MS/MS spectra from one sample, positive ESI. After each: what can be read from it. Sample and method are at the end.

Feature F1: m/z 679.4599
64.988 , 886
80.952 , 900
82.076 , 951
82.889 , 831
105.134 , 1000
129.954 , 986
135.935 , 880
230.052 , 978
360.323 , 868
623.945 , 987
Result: The ion is C33H68NaO12+. Another ion of the same compound would help confirm this. Observed at 16.6 min.

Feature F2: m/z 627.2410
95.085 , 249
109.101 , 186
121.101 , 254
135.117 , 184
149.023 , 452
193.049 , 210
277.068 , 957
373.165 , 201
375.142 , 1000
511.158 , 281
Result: Ion C31H40NaO12+, likely [M+Na]+ of C31H40O12; structure open. A better scan would help confirm this. Observed at 16.8 min.
Fragment ions: 511.158 C25H28NaO10+; 375.142 C18H24NaO7+; 373.165 C21H25O6+; 277.068 C12H14NaO6+; 193.049 C10H9O4+; 149.023 C8H5O3+; 135.117 C10H15+; 121.101 C9H13+; 109.101 C8H13+; 95.085 C7H11+

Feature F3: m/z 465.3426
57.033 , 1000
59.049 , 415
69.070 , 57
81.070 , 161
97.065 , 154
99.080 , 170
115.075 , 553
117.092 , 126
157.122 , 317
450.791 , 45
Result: Ion C24H49O8+, likely [M+H]+ of C24H48O8; structure open. Class: Organooxygen compounds. Observed at 16.6 min.
Fragment ions: 157.122 C9H17O2+; 117.092 C6H13O2+; 115.075 C6H11O2+; 99.080 C6H11O+; 97.065 C6H9O+; 81.070 C6H9+; 69.070 C5H9+; 59.049 C3H7O+; 57.033 C3H5O+
Ranked candidates: C=CCOCC(C)OCC(C)OCC(C)OCC(C)OCC(C)OCC(C)OCC(C)O as [M+H]+ (in silico) 0.16; PPG (8), CC(O)COC(C)COC(C)COC(C)COC(C)COC(C)COC(C)COC(C)CO as [M+H-H2O]+ 0.10; other 0.74

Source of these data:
Source given for the study: environmental samples
Acquired on: Q Exactive
Preparation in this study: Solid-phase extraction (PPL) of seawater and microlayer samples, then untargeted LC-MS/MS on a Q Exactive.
Extract: solid-phase extraction (PPL)
Setting: seaspray mesocosm
Material: total organic matter
Data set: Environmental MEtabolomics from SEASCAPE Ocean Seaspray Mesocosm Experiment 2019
